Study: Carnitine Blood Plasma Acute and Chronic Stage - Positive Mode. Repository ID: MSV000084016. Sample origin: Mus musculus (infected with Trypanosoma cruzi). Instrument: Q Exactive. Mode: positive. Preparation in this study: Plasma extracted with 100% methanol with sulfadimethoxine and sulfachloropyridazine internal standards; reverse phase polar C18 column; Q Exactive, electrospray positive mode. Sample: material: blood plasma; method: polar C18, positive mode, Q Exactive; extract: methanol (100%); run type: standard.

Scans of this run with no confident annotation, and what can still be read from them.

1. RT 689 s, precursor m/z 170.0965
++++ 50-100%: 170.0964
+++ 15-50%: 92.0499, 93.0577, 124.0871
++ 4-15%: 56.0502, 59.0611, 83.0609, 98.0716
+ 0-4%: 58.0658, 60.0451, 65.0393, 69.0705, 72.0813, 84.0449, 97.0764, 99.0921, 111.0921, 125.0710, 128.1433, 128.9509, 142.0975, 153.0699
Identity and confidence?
Composition C12H12N+; not identified further.

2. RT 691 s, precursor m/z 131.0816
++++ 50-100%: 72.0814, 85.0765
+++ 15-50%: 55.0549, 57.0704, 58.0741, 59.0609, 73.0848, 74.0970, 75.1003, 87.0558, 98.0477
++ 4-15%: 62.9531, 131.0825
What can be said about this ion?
Ion C5H11N2O2+, likely [M+H]+ of C5H10N2O2; structure open.
Peaks:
- 55.0549 C4H7+ (loss of CH4N2O2)
- 57.0704 C4H9+ (loss of CH2N2O2)
- 59.0609 C2H7N2+ (loss of C3H4O2)
- 72.0814 C4H10N+ (loss of CHNO2)
- 85.0765 C4H9N2+ (loss of CH2O2)
- 87.0558 C3H7N2O+ (loss of C2H4O)
- 131.0825 precursor

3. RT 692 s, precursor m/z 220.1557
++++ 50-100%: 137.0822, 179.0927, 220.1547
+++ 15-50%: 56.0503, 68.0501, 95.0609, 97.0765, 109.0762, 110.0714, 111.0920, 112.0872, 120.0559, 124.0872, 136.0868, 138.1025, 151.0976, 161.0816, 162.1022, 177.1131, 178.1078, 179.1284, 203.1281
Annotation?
Mass differences fit C3H9N to 161.0816. Fragments with one fitting formula: 138.1025 C7H12N3+, 136.0868 C7H10N3+, 124.0872 C6H10N3+, 120.0559 C6H6N3+, 112.0872 C5H10N3+, 111.0920 C6H11N2+, 110.0714 C5H8N3+, 109.0762 C6H9N2+, 97.0765 C5H9N2+, 95.0609 C5H7N2+, 56.0503 C3H6N+.

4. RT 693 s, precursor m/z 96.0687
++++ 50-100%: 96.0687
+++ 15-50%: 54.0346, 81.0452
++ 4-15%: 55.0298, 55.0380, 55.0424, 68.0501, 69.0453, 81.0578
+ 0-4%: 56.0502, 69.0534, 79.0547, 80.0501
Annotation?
Fragments with one fitting formula: 81.0452 C4H5N2+, 80.0501 C5H6N+, 69.0453 C3H5N2+, 68.0501 C4H6N+, 55.0298 C2H3N2+, 54.0346 C3H4N+.

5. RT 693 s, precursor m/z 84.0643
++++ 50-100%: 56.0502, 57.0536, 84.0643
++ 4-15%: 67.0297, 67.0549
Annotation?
Mass differences fit HCN to 57.0536.

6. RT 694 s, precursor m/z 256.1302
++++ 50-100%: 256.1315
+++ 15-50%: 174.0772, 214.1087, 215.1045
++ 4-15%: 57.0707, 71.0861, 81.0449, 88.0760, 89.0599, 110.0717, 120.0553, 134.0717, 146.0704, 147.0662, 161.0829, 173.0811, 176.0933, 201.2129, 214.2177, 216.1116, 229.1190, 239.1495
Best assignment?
Ion formula probably C12H14N7+. A better scan would help confirm this.
Peaks:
- 57.0707 C4H9+ (loss of C8H5N7)
- 81.0449 C4H5N2+ (loss of C8H9N5)
- 110.0717 C5H8N3+ (loss of C7H6N4)
- 120.0553 C6H6N3+ (loss of C6H8N4)
- 134.0717 C7H8N3+ (loss of C5H6N4)
- 147.0662 C7H7N4+ (loss of C5H7N3)
- 161.0829 C8H9N4+ (loss of C4H5N3)
- 174.0772 C8H8N5+ (loss of C4H6N2)
- 176.0933 C8H10N5+ (loss of C4H4N2)
- 214.1087 C11H12N5+ (loss of CH2N2)
- 215.1045 C10H11N6+ (loss of C2H3N)
- 216.1116 C10H12N6+•
- 256.1315 precursor

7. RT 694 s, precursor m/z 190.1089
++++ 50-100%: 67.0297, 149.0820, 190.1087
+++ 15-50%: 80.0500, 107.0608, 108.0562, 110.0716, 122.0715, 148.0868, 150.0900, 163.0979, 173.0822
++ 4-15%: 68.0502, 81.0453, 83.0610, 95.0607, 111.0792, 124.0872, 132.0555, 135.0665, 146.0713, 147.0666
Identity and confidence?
Composition C9H12N5+; not identified further. A better scan would help confirm this.
Peaks:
- 67.0297 C3H3N2+ (loss of C6H9N3)
- 68.0502 C4H6N+ (loss of C5H6N4)
- 80.0500 C5H6N+ (loss of C4H6N4)
- 81.0453 C4H5N2+ (loss of C5H7N3)
- 83.0610 C4H7N2+ (loss of C5H5N3)
- 95.0607 C5H7N2+ (loss of C4H5N3)
- 107.0608 C6H7N2+ (loss of C3H5N3)
- 108.0562 C5H6N3+ (loss of C4H6N2)
- 110.0716 C5H8N3+ (loss of C4H4N2)
- 122.0715 C6H8N3+ (loss of C3H4N2)
- 124.0872 C6H10N3+ (loss of C3H2N2)
- 132.0555 C7H6N3+ (loss of C2H6N2)
- 135.0665 C6H7N4+ (loss of C3H5N)
- 146.0713 C8H8N3+ (loss of CH4N2)
- 147.0666 C7H7N4+ (loss of C2H5N)
- 148.0868 C8H10N3+ (loss of CH2N2)
- 149.0820 C7H9N4+ (loss of C2H3N)
- 150.0900 C7H10N4+•
- 163.0979 C8H11N4+ (loss of HCN)
- 173.0822 C9H9N4+ (loss of NH3)
- 190.1087 precursor

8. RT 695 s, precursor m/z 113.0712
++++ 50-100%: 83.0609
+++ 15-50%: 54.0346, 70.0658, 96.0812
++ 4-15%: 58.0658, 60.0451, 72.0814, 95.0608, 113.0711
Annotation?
Ion C5H9N2O+, likely [M+H]+ of C5H8N2O; structure open.
Peaks:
- 54.0346 C3H4N+ (loss of C2H5NO)
- 58.0658 C3H8N+ (loss of C2HNO)
- 60.0451 C2H6NO+ (loss of C3H3N)
- 70.0658 C4H8N+ (loss of HNCO)
- 83.0609 C4H7N2+ (loss of CH2O)
- 95.0608 C5H7N2+ (loss of H2O)
- 113.0711 precursor

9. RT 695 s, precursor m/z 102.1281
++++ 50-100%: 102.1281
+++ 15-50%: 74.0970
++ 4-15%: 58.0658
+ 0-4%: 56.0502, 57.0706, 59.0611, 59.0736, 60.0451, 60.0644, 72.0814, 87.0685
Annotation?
[M+H]+ of C6H15N, probably Triethylamine, CCN(CC)CC.
Structure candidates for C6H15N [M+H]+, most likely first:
- Triethylamine, CCN(CC)CC: 76%
- none of these: 24%
Peaks:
- 57.0706 C4H9+ (loss of C2H7N)
- 58.0658 C3H8N+ (loss of C3H8)
- 72.0814 C4H10N+ (loss of C2H6)
- 74.0970 C4H12N+ (loss of C2H4)
- 102.1281 precursor

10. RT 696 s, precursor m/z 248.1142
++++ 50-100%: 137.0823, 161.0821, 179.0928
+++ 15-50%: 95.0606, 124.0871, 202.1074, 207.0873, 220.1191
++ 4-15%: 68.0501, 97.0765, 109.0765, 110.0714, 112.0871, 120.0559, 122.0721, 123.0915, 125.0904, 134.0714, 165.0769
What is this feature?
Ion formula probably C11H14N5O2+.
Peaks:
- 68.0501 C4H6N+ (loss of C7H8N4O2)
- 95.0606 C5H7N2+ (loss of C6H7N3O2)
- 97.0765 C5H9N2+ (loss of C6H5N3O2)
- 109.0765 C6H9N2+ (loss of C5H5N3O2)
- 110.0714 C5H8N3+ (loss of C6H6N2O2)
- 112.0871 C5H10N3+ (loss of C6H4N2O2)
- 120.0559 C6H6N3+ (loss of C5H8N2O2)
- 122.0721 C6H8N3+ (loss of C5H6N2O2)
- 123.0915 C7H11N2+ (loss of C4H3N3O2)
- 124.0871 C6H10N3+ (loss of C5H4N2O2)
- 134.0714 C7H8N3+ (loss of C4H6N2O2)
- 137.0823 C6H9N4+ (loss of C5H5NO2)
- 161.0821 C8H9N4+ (loss of C3H5NO2)
- 165.0769 C7H9N4O+ (loss of C4H5NO)
- 179.0928 C8H11N4O+ (loss of C3H3NO)
- 220.1191 C10H14N5O+ (loss of CO)

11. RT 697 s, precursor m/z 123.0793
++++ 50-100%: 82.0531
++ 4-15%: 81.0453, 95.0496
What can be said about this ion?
Fragments with one fitting formula: 95.0496 C6H7O+, 81.0453 C4H5N2+.

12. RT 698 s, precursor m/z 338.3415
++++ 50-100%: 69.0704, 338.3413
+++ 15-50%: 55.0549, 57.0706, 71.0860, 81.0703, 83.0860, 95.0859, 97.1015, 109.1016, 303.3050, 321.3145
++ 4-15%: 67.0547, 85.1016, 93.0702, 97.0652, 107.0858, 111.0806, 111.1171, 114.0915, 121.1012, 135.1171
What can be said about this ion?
Ion C22H44NO+, likely [M+H]+ of C22H43NO; structure open. Class: Fatty Acyls.
Peaks:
- 55.0549 C4H7+
- 57.0706 C4H9+
- 67.0547 C5H7+
- 69.0704 C5H9+
- 71.0860 C5H11+
- 81.0703 C6H9+
- 83.0860 C6H11+
- 85.1016 C6H13+
- 93.0702 C7H9+
- 95.0859 C7H11+
- 97.0652 C6H9O+
- 97.1015 C7H13+
- 107.0858 C8H11+
- 109.1016 C8H13+
- 111.0806 C7H11O+
- 111.1171 C8H15+
- 114.0915 C6H12NO+
- 121.1012 C9H13+
- 135.1171 C10H15+
- 303.3050 C22H39+ (loss of H2O + NH3)
- 338.3413 precursor

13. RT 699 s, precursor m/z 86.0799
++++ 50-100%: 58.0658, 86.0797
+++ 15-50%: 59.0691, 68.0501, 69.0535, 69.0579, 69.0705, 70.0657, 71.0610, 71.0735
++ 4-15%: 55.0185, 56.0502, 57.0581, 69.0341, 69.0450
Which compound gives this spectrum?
Ion C4H9N2+, likely [M+H]+ of C4H8N2; structure open. The selected precursor is its M+1 isotope peak.

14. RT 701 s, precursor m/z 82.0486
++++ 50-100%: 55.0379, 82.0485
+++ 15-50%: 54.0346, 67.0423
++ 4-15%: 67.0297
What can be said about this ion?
Mass differences fit HCN to 55.0379.

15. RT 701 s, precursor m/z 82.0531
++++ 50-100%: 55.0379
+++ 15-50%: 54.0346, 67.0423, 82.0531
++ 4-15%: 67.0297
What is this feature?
Fragments with one fitting formula: 67.0297 C3H3N2+, 54.0346 C3H4N+.

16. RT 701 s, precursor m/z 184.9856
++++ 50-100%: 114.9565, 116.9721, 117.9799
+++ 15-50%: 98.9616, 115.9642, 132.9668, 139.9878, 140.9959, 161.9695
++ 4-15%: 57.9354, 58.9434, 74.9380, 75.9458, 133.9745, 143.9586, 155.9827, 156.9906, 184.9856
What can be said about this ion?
Reads as inorganic or metal-containing ion.

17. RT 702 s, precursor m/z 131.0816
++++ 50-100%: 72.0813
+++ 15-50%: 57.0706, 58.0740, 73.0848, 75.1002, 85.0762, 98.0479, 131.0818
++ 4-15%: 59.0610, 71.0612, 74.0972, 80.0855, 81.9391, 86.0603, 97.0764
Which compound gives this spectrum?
Ion C5H11N2O2+, likely [M+H]+ of C5H10N2O2; structure open.
Peaks:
- 57.0706 C4H9+ (loss of CH2N2O2)
- 59.0610 C2H7N2+ (loss of C3H4O2)
- 71.0612 C3H7N2+ (loss of C2H4O2)
- 72.0813 C4H10N+ (loss of CHNO2)
- 85.0762 C4H9N2+ (loss of CH2O2)
- 86.0603 C4H8NO+ (loss of CH3NO)
- 131.0818 precursor

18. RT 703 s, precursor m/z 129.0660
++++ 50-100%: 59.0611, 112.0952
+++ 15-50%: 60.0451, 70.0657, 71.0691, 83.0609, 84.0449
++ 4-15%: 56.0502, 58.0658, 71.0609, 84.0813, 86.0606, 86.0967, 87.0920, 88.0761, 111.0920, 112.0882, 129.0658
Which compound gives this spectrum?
Composition C5H9N2O2+; not identified further.
Peaks:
- 56.0502 C3H6N+ (loss of C2H3NO2)
- 58.0658 C3H8N+ (loss of C2HNO2)
- 59.0611 C2H7N2+ (loss of C3H2O2)
- 60.0451 C2H6NO+ (loss of C3H3NO)
- 70.0657 C4H8N+ (loss of CHNO2)
- 71.0609 C3H7N2+ (loss of C2H2O2)
- 83.0609 C4H7N2+ (loss of CH2O2)
- 84.0449 C4H6NO+ (loss of CH3NO)
- 86.0606 C4H8NO+ (loss of HNCO)
- 129.0658 precursor

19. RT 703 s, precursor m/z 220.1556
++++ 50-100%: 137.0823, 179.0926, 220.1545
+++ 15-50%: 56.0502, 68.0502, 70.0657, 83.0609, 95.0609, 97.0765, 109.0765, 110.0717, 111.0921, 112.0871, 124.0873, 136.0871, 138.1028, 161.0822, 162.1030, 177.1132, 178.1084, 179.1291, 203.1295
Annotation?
Mass differences fit NH3 to 203.1295, C3H6 to 178.1084, C3H9N to 161.0822. Fragments with one fitting formula: 162.1030 C9H12N3+, 138.1028 C7H12N3+, 136.0871 C7H10N3+, 124.0873 C6H10N3+, 112.0871 C5H10N3+, 111.0921 C6H11N2+, 110.0717 C5H8N3+, 109.0765 C6H9N2+, 97.0765 C5H9N2+, 95.0609 C5H7N2+, 83.0609 C4H7N2+, 70.0657 C4H8N+, 56.0502 C3H6N+.

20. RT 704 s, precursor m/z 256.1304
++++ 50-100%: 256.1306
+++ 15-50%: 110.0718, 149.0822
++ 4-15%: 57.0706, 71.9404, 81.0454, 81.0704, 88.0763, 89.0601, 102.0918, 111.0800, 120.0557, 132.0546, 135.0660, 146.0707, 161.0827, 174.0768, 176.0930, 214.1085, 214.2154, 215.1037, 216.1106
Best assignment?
Ion formula probably C12H14N7+. A better scan would help confirm this.
Peaks:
- 57.0706 C4H9+ (loss of C8H5N7)
- 81.0454 C4H5N2+ (loss of C8H9N5)
- 81.0704 C6H9+ (loss of C6H5N7)
- 110.0718 C5H8N3+ (loss of C7H6N4)
- 120.0557 C6H6N3+ (loss of C6H8N4)
- 135.0660 C6H7N4+ (loss of C6H7N3)
- 149.0822 C7H9N4+ (loss of C5H5N3)
- 161.0827 C8H9N4+ (loss of C4H5N3)
- 176.0930 C8H10N5+ (loss of C4H4N2)
- 214.1085 C11H12N5+ (loss of CH2N2)
- 215.1037 C10H11N6+ (loss of C2H3N)
- 256.1306 precursor

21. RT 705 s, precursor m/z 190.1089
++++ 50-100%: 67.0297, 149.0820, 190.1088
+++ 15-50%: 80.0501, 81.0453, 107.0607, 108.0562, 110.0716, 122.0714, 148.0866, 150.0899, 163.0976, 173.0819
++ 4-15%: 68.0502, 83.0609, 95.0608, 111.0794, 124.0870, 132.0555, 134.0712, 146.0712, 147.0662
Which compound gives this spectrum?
Composition C9H12N5+; not identified further. A better scan would help confirm this.
Peaks:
- 67.0297 C3H3N2+ (loss of C6H9N3)
- 68.0502 C4H6N+ (loss of C5H6N4)
- 80.0501 C5H6N+ (loss of C4H6N4)
- 81.0453 C4H5N2+ (loss of C5H7N3)
- 83.0609 C4H7N2+ (loss of C5H5N3)
- 95.0608 C5H7N2+ (loss of C4H5N3)
- 107.0607 C6H7N2+ (loss of C3H5N3)
- 108.0562 C5H6N3+ (loss of C4H6N2)
- 110.0716 C5H8N3+ (loss of C4H4N2)
- 122.0714 C6H8N3+ (loss of C3H4N2)
- 124.0870 C6H10N3+ (loss of C3H2N2)
- 132.0555 C7H6N3+ (loss of C2H6N2)
- 134.0712 C7H8N3+ (loss of C2H4N2)
- 146.0712 C8H8N3+ (loss of CH4N2)
- 147.0662 C7H7N4+ (loss of C2H5N)
- 148.0866 C8H10N3+ (loss of CH2N2)
- 149.0820 C7H9N4+ (loss of C2H3N)
- 150.0899 C7H10N4+•
- 163.0976 C8H11N4+ (loss of HCN)
- 173.0819 C9H9N4+ (loss of NH3)
- 190.1088 precursor

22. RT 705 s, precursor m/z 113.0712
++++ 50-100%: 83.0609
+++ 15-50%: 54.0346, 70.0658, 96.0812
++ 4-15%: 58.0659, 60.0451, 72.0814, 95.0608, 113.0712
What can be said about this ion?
Ion C5H9N2O+, likely [M+H]+ of C5H8N2O; structure open.
Peaks:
- 54.0346 C3H4N+ (loss of C2H5NO)
- 58.0659 C3H8N+ (loss of C2HNO)
- 60.0451 C2H6NO+ (loss of C3H3N)
- 70.0658 C4H8N+ (loss of HNCO)
- 83.0609 C4H7N2+ (loss of CH2O)
- 95.0608 C5H7N2+ (loss of H2O)
- 113.0712 precursor
